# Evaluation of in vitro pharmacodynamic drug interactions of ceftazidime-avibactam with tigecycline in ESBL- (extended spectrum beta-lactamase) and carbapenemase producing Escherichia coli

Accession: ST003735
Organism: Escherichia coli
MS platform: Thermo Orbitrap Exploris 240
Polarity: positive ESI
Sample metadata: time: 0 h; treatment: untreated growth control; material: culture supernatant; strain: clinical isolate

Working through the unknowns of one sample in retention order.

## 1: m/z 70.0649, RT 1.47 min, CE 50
70.0650:100[precursor] 43.0542:1[C3H7+ loss of HCN] 68.0494:1 41.0385:1[C3H5+ loss of CH3N]
What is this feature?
The ion is C4H8N+.

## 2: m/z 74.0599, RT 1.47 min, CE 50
74.0599:100[precursor] 56.0494:98[C3H6N+ loss of H2O] 57.0334:43[C3H5O+ loss of NH3] 46.0651:9[C2H8N+ loss of CO] 59.8478:5 65.9550:5
Which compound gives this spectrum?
Likely formula C3H7NO ([M+H]+, ion C3H8NO+).
Chance of each structure for C3H7NO [M+H]+: Aminoacetone, CC(=O)CN: 0.39; Propanamide, CCC(N)=O: 0.09; 2-aminoprop-2-en-1-ol, C=C(N)CO: 0.03; something else: 0.49

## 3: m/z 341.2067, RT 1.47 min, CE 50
182.1371:100 181.1333:80[C10H17N2O+] 82.0650:72[C5H8N+] 83.0684:35 182.1174:33[C10H16NO2+] 154.1415:29 70.0652:29[C4H8N+] 153.1380:28[C9H17N2+] 114.0549:27[C5H8NO2+] 86.0962:26[C5H12N+] 69.0700:15[C5H9+] 55.0542:15[C4H7+] 97.0283:13[C5H5O2+] 111.0441:11[C6H7O2+] 72.0809:11[C4H10N+] 196.1334:9[C11H18NO2+] 110.0604:9[C6H8NO+] 139.0871:8[C7H11N2O+] 125.1153:7 252.2078:5
Which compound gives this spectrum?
Best ion formula, uncertain: C17H29N2O5+. This ion alone may not settle the call. The spectrum may be mixed.

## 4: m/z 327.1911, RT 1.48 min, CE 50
114.0549:100[C5H8NO2+] 70.0650:95[C4H8N+] 168.1021:88[C9H14NO2+] 97.0282:68[C5H5O2+] 182.1182:65[C10H16NO2+] 72.0806:42[C4H10N+] 86.0961:39[C5H12N+] 69.0699:35[C5H9+] 69.0334:20[C4H5O+] 98.0601:18[C5H8NO+] 126.0555:17[C6H8NO2+] 186.0901:17 71.0683:16 168.0831:16 55.0545:14[C4H7+] 182.1370:13 154.0498:13[C7H8NO3+] 89.0597:12[C4H9O2+] 164.1064:11[C10H14NO+] 100.0389:11[C4H6NO2+] 210.8015:10 287.9947:8
Which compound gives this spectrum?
Best ion formula, uncertain: C16H27N2O5+.

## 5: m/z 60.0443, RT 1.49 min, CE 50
60.0443:100[precursor] 43.0178:45[C2H3O+ loss of NH3] 42.0337:9[C2H4N+ loss of H2O]
Which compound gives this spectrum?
[M+H]+ of C2H5NO, probably Acetamide, CC(N)=O.
Chance of each structure for C2H5NO [M+H]+: Acetamide, CC(N)=O: 0.81; something else: 0.19

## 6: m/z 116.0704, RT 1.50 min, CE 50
70.0650:100[C4H8N+ pyrrolinium (proline/pyrrolidine immonium)] 116.0705:22[precursor]
What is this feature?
[M+H]+ of C5H9NO2: Proline, O=C(O)C1CCCN1. Class: Carboxylic acids and derivatives. This scan alone may not settle the call.
Chance of each structure for C5H9NO2 [M+H]+: Proline, O=C(O)C1CCCN1: 0.90; something else: 0.10

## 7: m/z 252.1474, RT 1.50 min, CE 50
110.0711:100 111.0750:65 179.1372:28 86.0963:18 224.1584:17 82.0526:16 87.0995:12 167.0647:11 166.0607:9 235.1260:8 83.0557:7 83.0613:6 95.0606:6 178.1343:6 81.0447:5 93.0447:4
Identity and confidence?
Low-mass fragments fit 110.0711 C5H8N3+, 95.0606 C5H7N2+, 86.0963 C5H12N+. Possible markers: 110.0711 (histidine immonium), 86.0963 (leucine or isoleucine immonium). No confident formula. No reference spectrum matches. The spectrum may be mixed.

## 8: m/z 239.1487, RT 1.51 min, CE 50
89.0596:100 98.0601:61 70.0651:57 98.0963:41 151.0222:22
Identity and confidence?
Low-mass fragments fit 98.0963 C6H12N+, 98.0601 C5H8NO+, 89.0596 C4H9O2+, 70.0651 C4H8N+. Possible markers: 89.0596 (polyethylene glycol unit), 70.0651 (proline immonium). No confident formula. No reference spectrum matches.

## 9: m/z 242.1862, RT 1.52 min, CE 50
196.1523:100 82.0650:94[C5H8N+] 225.1596:89[C12H21N2O2+ loss of NH3] 83.0683:63 86.0963:62[C5H12N+] 84.0806:59[C5H10N+] 141.1021:51[C7H13N2O+] 85.0396:29[C3H5N2O+] 113.1073:28[C6H13N2+] 197.1645:26[C11H21N2O+ loss of CH3NO] 70.0651:24[C4H8N+] 69.0697:19[C5H9+] 242.1865:19[precursor] 112.0757:18[C6H10NO+] 54.0338:17[C3H4N+] 168.1575:16 152.1433:14[C10H18N+ loss of C2H6N2O2] 59.0491:14[C3H7O+] 127.0866:13[C6H11N2O+] 71.0686:12 128.0898:12 96.0807:11[C6H10N+]
What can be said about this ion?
Best ion formula, uncertain: C12H24N3O2+. The spectrum may be mixed.
Chance of each structure for C12H23N3O2 [M+H]+: 3-(4-aminobutyl)-6-(2-methylpropyl)piperazine-2,5-dione, CC(C)CC1NC(=O)C(CCCCN)NC1=O: 0.18; 3-(4-aminobutyl)-6-[(2S)-butan-2-yl]piperazine-2,5-dione, CCC(C)C1NC(=O)C(CCCCN)NC1=O (in silico): 0.03; something else: 0.79

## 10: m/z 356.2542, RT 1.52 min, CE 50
98.0964:100[C6H12N+] 84.0806:33[C5H10N+] 86.0963:30[C5H12N+] 112.1119:29[C7H14N+] 69.0699:24[C5H9+] 100.1120:20[C6H14N+] 183.1852:17[C11H23N2+] 211.1809:16[C12H23N2O+] 56.0495:13[C3H6N+] 72.0808:10[C4H10N+] 55.0544:9[C4H7+] 225.1022:9 169.1704:8[C10H21N2+] 243.1136:7 70.0651:6[C4H8N+] 197.1643:5[C11H21N2O+]
Identity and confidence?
Likely formula C18H33N3O4 ([M+H]+, ion C18H34N3O4+). Class: Carboxylic acids and derivatives.

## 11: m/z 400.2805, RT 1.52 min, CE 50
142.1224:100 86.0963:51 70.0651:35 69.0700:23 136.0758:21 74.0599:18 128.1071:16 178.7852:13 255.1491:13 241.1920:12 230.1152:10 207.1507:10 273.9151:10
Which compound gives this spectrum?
Tentative formulas, best first: C20H38N3O5+ 0.61. The first would be C20H37N3O5 as [M+H]+. Assuming C20H38N3O5+: peaks explained: 142.1224 C8H16NO+, 136.0758 C8H10NO+, 128.1071 C7H14NO+, 86.0963 C5H12N+, 74.0599 C3H8NO+, 70.0651 C4H8N+, 69.0700 C5H9+. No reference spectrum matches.

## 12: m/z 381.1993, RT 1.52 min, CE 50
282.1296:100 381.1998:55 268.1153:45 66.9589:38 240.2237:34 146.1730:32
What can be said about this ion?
The ion is C17H30N2NaO6+. This scan alone may not settle the call.

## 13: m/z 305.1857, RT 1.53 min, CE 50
146.0963:100[C10H12N+] 158.1174:95[C8H16NO2+] 112.1120:94[C7H14N+] 120.0806:77[C8H10N+] 91.0542:75[C7H7+] 56.0494:50[C3H6N+] 92.0575:30 58.0651:30[C3H8N+] 86.0963:29[C5H12N+] 102.0549:22[C4H8NO2+] 105.0696:20[C8H9+] 213.2404:18 129.0701:17[C10H9+] 192.1013:16[C11H14NO2+] 70.0651:10[C4H8N+] 118.0652:10[C8H8N+] 103.0541:10[C8H7+] 130.1228:8[C7H16NO+] 212.2379:7 69.0700:7[C5H9+] 117.0574:6 112.0760:5[C6H10NO+]
Identity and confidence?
Best ion formula, uncertain: C17H25N2O3+. Class: Carboxylic acids and derivatives.
Chance of each structure: Ethylaminobenzylmethylcarbonyl group, CCCCC(C(=O)O)N1CCNC(Cc2ccccc2)C1=O as [M+H]+: 0.22; CC(C)CC(NCCNC(Cc1ccccc1)C(=O)O)C(=O)O as [M+H-H2O]+ (in silico): 0.04; something else: 0.74

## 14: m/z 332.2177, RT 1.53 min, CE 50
91.0541:100[C7H7+] 58.0650:37[C3H8N+] 240.2684:23
Which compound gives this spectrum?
Best ion formula, uncertain: C15H30N3O5+. This ion alone may not settle the call. The spectrum may be mixed.

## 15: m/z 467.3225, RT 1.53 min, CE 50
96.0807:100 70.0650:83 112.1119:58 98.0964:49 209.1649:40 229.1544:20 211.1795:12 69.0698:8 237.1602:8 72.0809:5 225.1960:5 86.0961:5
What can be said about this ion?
Tentative formulas, best first: C24H43N4O5+ 0.90. The first would be C24H42N4O5 as [M+H]+. Assuming C24H43N4O5+: fragments: 237.1602 C13H21N2O2+, 229.1544 C11H21N2O3+, 225.1960 C13H25N2O+, 211.1795 C12H23N2O+, 209.1649 C12H21N2O+, 112.1119 C7H14N+, 98.0964 C6H12N+, 96.0807 C6H10N+, 86.0961 C5H12N+, 72.0809 C4H10N+, 70.0650 C4H8N+, 69.0698 C5H9+. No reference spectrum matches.

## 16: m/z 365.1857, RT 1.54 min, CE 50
70.0650:100[C4H8N+] 268.1332:77[C17H18NO2+ loss of C5H7NO] 130.0649:37[C9H8N+] 120.0805:22[C8H10N+] 222.1274:22[C16H16N+] 119.0730:10[C8H9N+•] 131.0726:10[C9H9N+•] 220.1341:8 137.0597:7[C8H9O2+] 206.1180:6[C12H16NO2+] 103.0546:6[C8H7+] 152.0709:5[C8H10NO2+] 91.0542:5[C7H7+] 205.1008:4[C16H13+] 106.0649:4[C7H8N+]
What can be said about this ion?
Likely formula C22H24N2O3 ([M+H]+, ion C22H25N2O3+). Class: Carboxylic acids and derivatives.

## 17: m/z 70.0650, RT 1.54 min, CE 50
70.0650:100[precursor] 68.0492:1 41.0385:1[C3H5+ loss of CH3N] 43.0541:1[C3H7+ loss of HCN]
What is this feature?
The ion is C4H8N+. Possibly formed in the source.

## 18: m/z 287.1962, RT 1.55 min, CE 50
128.1069:100[C7H14NO+] 142.1225:71[C8H16NO+] 140.1434:30[C9H18N+] 86.0963:30[C5H12N+] 69.0699:29[C5H9+] 58.0650:26[C3H8N+] 74.0599:25[C3H8NO+] 56.0494:21[C3H6N+] 72.0807:21[C4H10N+] 70.0650:17[C4H8N+] 110.0963:14[C7H12N+] 84.0808:11[C5H10N+] 55.0543:11[C4H7+] 154.1594:10[C10H20N+] 126.0913:10[C7H12NO+] 86.0601:10[C4H8NO+] 124.1125:8[C8H14N+] 84.0445:8[C4H6NO+] 112.1122:8[C7H14N+] 118.0865:7[C5H12NO2+] 287.1986:6[precursor] 72.0444:6[C3H6NO+]
What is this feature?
Likely formula C14H26N2O4 ([M+H]+, ion C14H27N2O4+). Class: Carboxylic acids and derivatives.

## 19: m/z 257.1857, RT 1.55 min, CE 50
98.0963:100[C6H12N+] 99.0997:68 113.1154:37 112.1119:34[C7H14N+] 159.1207:30 56.0494:26[C3H6N+] 55.0541:25[C4H7+] 145.1052:23 86.0964:21[C5H12N+] 72.0807:21[C4H10N+] 158.1174:19[C8H16NO2+ loss of C5H9NO] 144.1018:16[C7H14NO2+] 87.0997:15 81.0698:11[C6H9+] 69.0698:10[C5H9+] 56.0576:10 73.0840:9 70.0651:7[C4H8N+] 82.0733:7 102.0552:7[C4H8NO2+] 57.0528:6 70.0731:6
Annotation?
Likely formula C13H24N2O3 ([M+H]+, ion C13H25N2O3+).

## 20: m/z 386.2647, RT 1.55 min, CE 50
96.0806:100[C6H10N+] 128.1068:69[C7H14NO+] 86.0963:67[C5H12N+] 72.0806:38[C4H10N+] 325.3319:35 70.0650:35[C4H8N+] 227.1753:30[C12H23N2O2+] 130.0684:29 241.1907:19[C13H25N2O2+] 140.1433:14[C9H18N+] 227.1197:13 69.0702:13[C5H9+] 110.0962:12[C7H12N+] 114.0917:11[C6H12NO+] 82.0650:11[C5H8N+] 289.1582:10 55.0540:10[C4H7+] 126.0906:10[C7H12NO+] 61.0107:9 56.0495:8[C3H6N+] 154.1595:8[C10H20N+] 84.0445:8[C4H6NO+]
Which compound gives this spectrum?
Best ion formula, uncertain: C19H36N3O5+.

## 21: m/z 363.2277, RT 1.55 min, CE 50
154.1589:100[C10H20N+] 250.1439:92[C14H20NO3+] 200.1644:71[C11H22NO2+] 204.1384:54[C13H18NO+] 121.0647:53[C8H9O+] 98.0961:52[C6H12N+] 86.0962:50[C5H12N+] 123.0439:30[C7H7O2+] 136.0756:25[C8H10NO+] 119.0490:24[C8H7O+] 71.0854:22[C5H11+] 165.0549:18[C9H9O3+] 69.0698:17[C5H9+] 147.0440:15[C9H7O2+] 146.0967:14[C10H12N+] 91.0543:14[C7H7+] 70.0651:11[C4H8N+] 99.0996:11 112.1119:10[C7H14N+] 107.0490:9[C7H7O+] 135.0676:9 148.0762:8[C9H10NO+]
What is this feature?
Likely formula C20H30N2O4 ([M+H]+, ion C20H31N2O4+). Class: Carboxylic acids and derivatives.
Chance of each structure for C20H30N2O4 [M+H]+: CC(C)CC1NC(CC(C)C)N(C(Cc2ccc(O)cc2)C(=O)O)C1=O (in silico): 0.09; CCC(C)C1NC(CC(C)C)N(C(Cc2ccc(O)cc2)C(=O)O)C1=O (in silico): 0.03; something else: 0.88

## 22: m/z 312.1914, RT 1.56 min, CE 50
195.1490:100[C11H19N2O+] 82.0650:59[C5H8N+] 70.0650:49[C4H8N+] 167.0637:25 267.1702:18[C14H23N2O3+ loss of CH3NO] 127.0864:15[C6H11N2O+] 139.0868:15[C7H11N2O+] 97.0286:10[C5H5O2+] 108.0808:10[C7H10N+] 167.0897:9 69.0697:9[C5H9+] 227.1368:8 86.0968:8[C5H12N+] 84.0807:7[C5H10N+] 98.0061:7 177.1393:7[C11H17N2+] 72.0807:7[C4H10N+] 153.1016:6[C8H13N2O+] 54.0339:6[C3H4N+] 167.1537:5[C10H19N2+] 96.0808:5[C6H10N+] 71.0686:5
Best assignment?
Best ion formula, uncertain: C15H26N3O4+.
